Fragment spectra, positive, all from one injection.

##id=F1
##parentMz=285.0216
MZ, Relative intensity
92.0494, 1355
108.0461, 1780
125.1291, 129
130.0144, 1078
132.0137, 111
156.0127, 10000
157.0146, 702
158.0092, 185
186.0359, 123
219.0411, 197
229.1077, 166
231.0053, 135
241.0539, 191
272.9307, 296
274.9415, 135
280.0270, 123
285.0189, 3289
Composition C10H10ClN4O2S+; not identified further. A better scan would help confirm this. RT 168 s.

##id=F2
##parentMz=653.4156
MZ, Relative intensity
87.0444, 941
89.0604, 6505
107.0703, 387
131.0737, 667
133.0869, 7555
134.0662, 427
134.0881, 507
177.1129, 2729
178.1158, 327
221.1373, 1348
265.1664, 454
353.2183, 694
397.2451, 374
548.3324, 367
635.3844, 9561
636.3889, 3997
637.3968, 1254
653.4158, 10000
By mass alone: 89.0604 C4H9O2+, 87.0444 C4H7O2+. Possible markers: 89.0604 (polyethylene glycol unit). RT 181 s.

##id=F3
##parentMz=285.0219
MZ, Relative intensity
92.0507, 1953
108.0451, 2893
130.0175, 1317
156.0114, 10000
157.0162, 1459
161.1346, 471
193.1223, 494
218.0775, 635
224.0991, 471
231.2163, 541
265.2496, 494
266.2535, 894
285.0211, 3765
Likely Sulfachloropyridazine, Nc1ccc(S(=O)(=O)Nc2ccc(Cl)nn2)cc1 (C10H9ClN4O2S, [M+H]+). Class: Benzene and substituted derivatives. Estimated probability 0.89. RT 165 s.
Candidates for C10H9ClN4O2S [M+H]+, with the chance of each: Sulfachloropyridazine, Nc1ccc(S(=O)(=O)Nc2ccc(Cl)nn2)cc1: 0.89; Sulfaclozine, Nc1ccc(S(=O)(=O)Nc2cncc(Cl)n2)cc1: 0.04; other: 0.07
Peaks: 108.0451 C6H6NO+ (loss of C4H4ClN3OS); 156.0114 C6H6NO2S+ from *S(=O)(=O)c1ccc(N)cc1; 285.0211 C10H10ClN4O2S+ (precursor)

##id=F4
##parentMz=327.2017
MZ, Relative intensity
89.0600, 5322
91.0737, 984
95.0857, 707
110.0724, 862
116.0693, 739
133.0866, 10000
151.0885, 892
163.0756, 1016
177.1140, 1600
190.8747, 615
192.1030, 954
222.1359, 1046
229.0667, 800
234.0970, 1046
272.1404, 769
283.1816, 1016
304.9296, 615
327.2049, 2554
Best structure, with high confidence: heptaethylene glycol, OCCOCCOCCOCCOCCOCCOCCO (C14H30O8, [M+H]+). A better scan would help confirm this. Estimated probability 0.93. RT 139 s.
Candidates for C14H30O8 [M+H]+, with the chance of each: heptaethylene glycol, OCCOCCOCCOCCOCCOCCOCCO: 0.93; other: 0.07
Peaks: 89.0600 C4H9O2+ from *CCOCCO; 95.0857 C7H11+; 163.0756 C10H11O2+ (loss of C4H20O6)

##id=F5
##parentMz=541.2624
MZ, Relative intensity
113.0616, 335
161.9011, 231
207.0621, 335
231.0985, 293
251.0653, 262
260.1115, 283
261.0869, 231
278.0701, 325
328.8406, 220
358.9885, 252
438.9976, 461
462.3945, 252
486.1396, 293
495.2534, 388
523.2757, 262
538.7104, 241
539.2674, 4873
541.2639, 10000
Tentative composition C22H46KO12+. Another ion of the same compound would help confirm this. RT 168 s.

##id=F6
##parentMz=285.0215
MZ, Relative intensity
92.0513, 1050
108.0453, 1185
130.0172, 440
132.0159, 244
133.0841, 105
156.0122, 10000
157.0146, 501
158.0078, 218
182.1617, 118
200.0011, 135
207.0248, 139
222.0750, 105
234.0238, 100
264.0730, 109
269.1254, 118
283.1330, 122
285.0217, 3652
Best structure, with high confidence: Sulfachloropyridazine, Nc1ccc(S(=O)(=O)Nc2ccc(Cl)nn2)cc1 (C10H9ClN4O2S, [M+H]+). RT 166 s.

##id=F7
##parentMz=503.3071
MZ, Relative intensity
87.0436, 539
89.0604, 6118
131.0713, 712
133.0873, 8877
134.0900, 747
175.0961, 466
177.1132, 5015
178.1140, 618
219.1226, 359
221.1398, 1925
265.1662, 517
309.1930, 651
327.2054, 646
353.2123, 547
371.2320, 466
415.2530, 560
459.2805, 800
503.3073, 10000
Composition C22H47O12+; not identified further. A better scan would help confirm this. RT 168 s.

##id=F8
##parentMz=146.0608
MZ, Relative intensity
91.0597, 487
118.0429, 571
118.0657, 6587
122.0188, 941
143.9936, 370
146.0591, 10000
Tentative composition C9H8NO+. A better scan would help confirm this. Estimated probability 0.83. RT 175 s.
Peaks: 118.0657 C8H8N+ (loss of CO); 146.0591 C9H8NO+ (precursor)

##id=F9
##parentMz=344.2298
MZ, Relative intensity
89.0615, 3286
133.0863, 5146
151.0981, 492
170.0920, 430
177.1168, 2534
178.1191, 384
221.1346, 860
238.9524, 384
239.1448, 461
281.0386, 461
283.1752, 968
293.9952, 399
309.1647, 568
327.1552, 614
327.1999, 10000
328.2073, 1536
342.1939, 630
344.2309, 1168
Likely heptaethylene glycol, OCCOCCOCCOCCOCCOCCOCCO (C14H30O8, [M+NH4]+). Class: Organooxygen compounds. A better scan would help confirm this. Estimated probability 0.86. RT 139 s.
Candidates for C14H30O8 [M+NH4]+, with the chance of each: heptaethylene glycol, OCCOCCOCCOCCOCCOCCOCCO: 0.86; other: 0.14
Peaks: 283.1752 C12H27O7+ from *OCCOCCOCCOCCOCCOCCO; 327.1999 C14H31O8+ (loss of NH3); 344.2309 C14H34NO8+ (precursor)

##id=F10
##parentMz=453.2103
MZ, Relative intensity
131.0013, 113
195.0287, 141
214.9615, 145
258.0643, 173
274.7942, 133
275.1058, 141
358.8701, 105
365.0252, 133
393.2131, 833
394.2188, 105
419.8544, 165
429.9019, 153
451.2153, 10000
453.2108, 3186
Tentative composition C18H38KO10+. Another ion of the same compound would help confirm this. Some main peaks are unassigned, so the spectrum may be mixed. RT 157 s.

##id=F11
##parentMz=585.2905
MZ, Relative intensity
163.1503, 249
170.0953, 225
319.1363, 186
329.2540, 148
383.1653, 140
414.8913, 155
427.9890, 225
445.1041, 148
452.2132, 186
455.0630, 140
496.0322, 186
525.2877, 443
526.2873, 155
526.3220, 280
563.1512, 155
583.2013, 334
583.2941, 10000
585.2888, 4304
Tentative composition C24H50KO13+. A better scan would help confirm this. Some main peaks are unassigned, so the spectrum may be mixed. RT 174 s.

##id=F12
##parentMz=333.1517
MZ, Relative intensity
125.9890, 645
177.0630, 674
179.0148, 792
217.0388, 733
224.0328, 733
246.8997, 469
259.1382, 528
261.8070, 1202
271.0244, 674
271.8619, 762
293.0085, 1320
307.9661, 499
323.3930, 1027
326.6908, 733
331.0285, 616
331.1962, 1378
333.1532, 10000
Composition C13H26NaO8+; not identified further. Another ion of the same compound would help confirm this. RT 148 s.

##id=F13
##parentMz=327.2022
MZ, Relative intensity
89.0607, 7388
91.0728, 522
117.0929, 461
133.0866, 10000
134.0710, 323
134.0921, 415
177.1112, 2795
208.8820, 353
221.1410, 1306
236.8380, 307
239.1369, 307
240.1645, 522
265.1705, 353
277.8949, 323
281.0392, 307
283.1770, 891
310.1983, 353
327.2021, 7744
Best structure, with high confidence: heptaethylene glycol, OCCOCCOCCOCCOCCOCCOCCO (C14H30O8, [M+H]+). Class: Organooxygen compounds. A better scan would help confirm this. Estimated probability 0.92. RT 141 s.
Candidates for C14H30O8 [M+H]+, with the chance of each: heptaethylene glycol, OCCOCCOCCOCCOCCOCCOCCO: 0.92; other: 0.08
Peaks: 177.1112 C8H17O4+ from *CCOCCOCCOCCO; 327.2021 C14H31O8+ (precursor)

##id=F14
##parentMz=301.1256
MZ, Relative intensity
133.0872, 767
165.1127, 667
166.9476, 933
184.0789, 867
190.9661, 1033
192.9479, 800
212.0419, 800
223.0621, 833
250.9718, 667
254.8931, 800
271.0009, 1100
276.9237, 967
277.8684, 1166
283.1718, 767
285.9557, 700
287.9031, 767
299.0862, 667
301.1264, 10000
Composition C12H22NaO7+; not identified further. Another ion of the same compound would help confirm this. RT 146 s.

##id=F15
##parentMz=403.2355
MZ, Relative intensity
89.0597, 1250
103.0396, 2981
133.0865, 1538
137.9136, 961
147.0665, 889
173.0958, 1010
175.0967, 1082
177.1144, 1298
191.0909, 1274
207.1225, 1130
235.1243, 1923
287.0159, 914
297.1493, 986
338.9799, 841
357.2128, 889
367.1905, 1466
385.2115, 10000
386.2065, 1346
By mass alone: 103.0396 C4H7O3+, 89.0597 C4H9O2+. RT 152 s.

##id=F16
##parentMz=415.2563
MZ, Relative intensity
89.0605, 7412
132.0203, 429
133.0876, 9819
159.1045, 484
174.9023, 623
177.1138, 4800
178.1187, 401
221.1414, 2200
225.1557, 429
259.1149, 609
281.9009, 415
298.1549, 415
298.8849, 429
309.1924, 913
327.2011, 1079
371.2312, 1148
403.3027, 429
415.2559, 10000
Composition C18H39O10+; not identified further. A better scan would help confirm this. RT 156 s.

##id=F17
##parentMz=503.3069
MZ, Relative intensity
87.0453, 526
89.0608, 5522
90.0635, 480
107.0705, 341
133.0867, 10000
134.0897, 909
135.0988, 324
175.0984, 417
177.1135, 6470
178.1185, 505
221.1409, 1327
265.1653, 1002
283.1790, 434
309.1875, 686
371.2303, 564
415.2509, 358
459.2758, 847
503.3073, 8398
Composition C22H47O12+; not identified further. A better scan would help confirm this. RT 169 s.

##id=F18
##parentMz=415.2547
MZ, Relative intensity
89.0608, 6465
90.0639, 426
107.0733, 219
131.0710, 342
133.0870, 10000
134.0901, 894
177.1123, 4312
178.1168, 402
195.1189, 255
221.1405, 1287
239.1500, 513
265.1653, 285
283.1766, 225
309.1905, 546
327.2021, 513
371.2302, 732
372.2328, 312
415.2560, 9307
Composition C18H39O10+; not identified further. A better scan would help confirm this. RT 156 s.

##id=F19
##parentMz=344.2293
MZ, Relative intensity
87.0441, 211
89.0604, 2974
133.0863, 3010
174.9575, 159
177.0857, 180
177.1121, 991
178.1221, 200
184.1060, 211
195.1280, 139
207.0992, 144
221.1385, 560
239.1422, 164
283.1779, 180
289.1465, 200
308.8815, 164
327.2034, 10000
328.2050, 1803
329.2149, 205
Composition C14H34NO8+; not identified further. A better scan would help confirm this. RT 142 s.

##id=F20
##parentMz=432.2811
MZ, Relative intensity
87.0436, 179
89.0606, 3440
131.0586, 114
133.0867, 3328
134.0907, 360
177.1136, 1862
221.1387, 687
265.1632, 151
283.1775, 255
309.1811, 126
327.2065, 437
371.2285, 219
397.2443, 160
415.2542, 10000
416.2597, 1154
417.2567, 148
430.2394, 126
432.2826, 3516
Tentatively Nonaethylene glycol, OCCOCCOCCOCCOCCOCCOCCOCCOCCO (C18H38O10, [M+NH4]+). Another ion of the same compound would help confirm this. Estimated probability 0.56. RT 158 s.
Peaks: 177.1136 C11H15NO+•; 221.1387 C10H21O5+; 415.2542 C18H39O10+ (loss of NH3); 432.2826 C18H42NO10+ (precursor)

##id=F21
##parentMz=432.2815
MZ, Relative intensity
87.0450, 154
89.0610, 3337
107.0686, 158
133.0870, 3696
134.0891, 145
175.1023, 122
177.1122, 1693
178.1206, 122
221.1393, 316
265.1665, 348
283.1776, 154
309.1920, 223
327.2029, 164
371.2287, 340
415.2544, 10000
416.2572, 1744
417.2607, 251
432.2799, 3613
Tentatively Nonaethylene glycol, OCCOCCOCCOCCOCCOCCOCCOCCOCCO (C18H38O10, [M+NH4]+). Another ion of the same compound would help confirm this. Estimated probability 0.55. RT 156 s.
Peaks: 177.1122 C8H17O4+; 415.2544 C18H39O10+ (loss of NH3); 432.2799 C18H42NO10+ (precursor)

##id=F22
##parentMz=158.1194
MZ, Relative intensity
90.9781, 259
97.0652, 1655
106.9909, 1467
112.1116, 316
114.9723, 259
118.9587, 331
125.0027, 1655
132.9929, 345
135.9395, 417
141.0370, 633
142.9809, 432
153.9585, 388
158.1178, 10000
By mass alone: 97.0652 C6H9O+. RT 136 s.

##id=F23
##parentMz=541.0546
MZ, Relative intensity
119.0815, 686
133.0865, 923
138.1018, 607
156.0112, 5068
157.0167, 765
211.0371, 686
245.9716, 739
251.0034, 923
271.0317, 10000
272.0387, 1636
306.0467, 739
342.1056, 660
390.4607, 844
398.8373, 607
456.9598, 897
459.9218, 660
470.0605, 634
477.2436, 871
The ion at 271.0317 would be the monomer if this is a proton-bound dimer. By mass alone: 138.1018 C7H12N3+. RT 151 s.

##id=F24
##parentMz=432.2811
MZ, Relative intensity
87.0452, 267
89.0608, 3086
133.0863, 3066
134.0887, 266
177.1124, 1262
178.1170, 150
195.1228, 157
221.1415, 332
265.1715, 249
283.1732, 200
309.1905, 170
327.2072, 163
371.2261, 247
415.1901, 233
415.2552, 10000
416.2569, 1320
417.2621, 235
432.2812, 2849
Likely Nonaethylene glycol, OCCOCCOCCOCCOCCOCCOCCOCCOCCO (C18H38O10, [M+NH4]+). Class: Organooxygen compounds. Estimated probability 0.87. RT 157 s.
Candidates for C18H38O10 [M+NH4]+, with the chance of each: Nonaethylene glycol, OCCOCCOCCOCCOCCOCCOCCOCCOCCO: 0.87; other: 0.13
Peaks: 177.1124 C8H17O4+ from *CCOCCOCCOCCO; 415.2552 C18H39O10+ (loss of NH3); 432.2812 C18H42NO10+ (precursor)

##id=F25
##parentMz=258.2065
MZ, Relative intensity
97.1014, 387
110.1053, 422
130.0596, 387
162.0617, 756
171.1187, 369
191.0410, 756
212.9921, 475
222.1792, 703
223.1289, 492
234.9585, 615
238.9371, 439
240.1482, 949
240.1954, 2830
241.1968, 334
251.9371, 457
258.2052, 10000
Tentative composition C14H28NO3+. RT 160 s.

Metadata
Organism or sample type: Homo sapiens
Mass spectrometer: maXis impact HD
Preparation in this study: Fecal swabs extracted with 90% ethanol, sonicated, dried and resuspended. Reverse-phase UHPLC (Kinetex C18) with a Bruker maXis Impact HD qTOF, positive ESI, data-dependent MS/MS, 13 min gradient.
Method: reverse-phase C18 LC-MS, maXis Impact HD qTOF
Extract: 90% ethanol-water
Material: stool (fecal swab)
Study: American Gut Phase 1 - Metabolomics
Keywords: human, stool, fecal, metabolome
MassIVE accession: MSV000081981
